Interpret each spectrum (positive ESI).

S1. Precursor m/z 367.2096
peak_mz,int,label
57.034,90,C3H5O+
59.049,999,C3H7O+
99.044,196,C5H7O2+
109.065,65,C7H9O+
117.091,298,C6H13O2+
123.042,64,C5H8NaO2+
165.091,64,C10H13O2+
175.133,77,C9H19O3+
349.200,66,
367.210,660,C18H32NaO6+ (precursor)
Result: Tentative composition C18H32NaO6+. This scan alone may not settle the call. Retention time: 4.2 min.

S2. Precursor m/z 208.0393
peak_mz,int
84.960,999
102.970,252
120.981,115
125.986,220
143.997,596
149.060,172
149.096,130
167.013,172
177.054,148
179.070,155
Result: Formula: undetermined. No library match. Retention time: 4.2 min.

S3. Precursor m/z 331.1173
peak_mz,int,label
111.044,114,C6H7O2+
125.096,87,C8H13O+
128.070,75,
137.060,90,C8H9O2+
149.060,241,C9H9O2+
209.117,210,
211.075,82,C14H11O2+
295.190,141,
315.086,111,C17H15O6+
331.117,999,C18H19O6+ (precursor)
Result: Ion formula C18H19O6+; adduct and structure open. This scan alone may not settle the call. Retention time: 4.2 min.

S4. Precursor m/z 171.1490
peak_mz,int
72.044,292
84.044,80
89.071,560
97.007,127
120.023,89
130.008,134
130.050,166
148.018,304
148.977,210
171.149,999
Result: Tentatively 3-Cyclohexyl-1,1-dimethylurea, CN(C)C(=O)NC1CCCCC1 or a related isomer (C9H18N2O, [M+H]+). Retention time: 4.3 min.

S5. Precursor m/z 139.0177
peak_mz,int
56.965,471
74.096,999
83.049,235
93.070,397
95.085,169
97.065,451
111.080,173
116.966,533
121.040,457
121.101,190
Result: Formula: undetermined. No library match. Retention time: 4.3 min.

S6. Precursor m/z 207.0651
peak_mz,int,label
84.960,424,
102.970,91,
119.049,144,C8H7O+
143.997,222,
147.044,198,C9H7O2+
149.096,97,
151.075,114,C9H11O2+
164.047,176,C9H8O3+•
179.070,280,C10H11O3+
207.065,999,C11H11O4+ (precursor)
Result: Tentative composition C11H11O4+. Retention time: 4.3 min.

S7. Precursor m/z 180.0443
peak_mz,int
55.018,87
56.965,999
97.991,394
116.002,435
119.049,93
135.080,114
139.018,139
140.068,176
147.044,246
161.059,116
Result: Fragments with one fitting formula: 55.018 C3H3O+. Formula: undetermined. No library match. Retention time: 4.3 min.

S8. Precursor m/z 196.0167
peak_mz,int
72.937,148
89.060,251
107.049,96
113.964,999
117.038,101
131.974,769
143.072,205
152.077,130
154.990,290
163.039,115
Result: Probably not a sample metabolite as such: iron adduct ion, FeC6H10N3O+. Retention time: 4.3 min.

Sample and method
Acquired on: Q Exactive
Method: C18 positive ESI Q Exactive Plus
Run type: pooled QC
Project: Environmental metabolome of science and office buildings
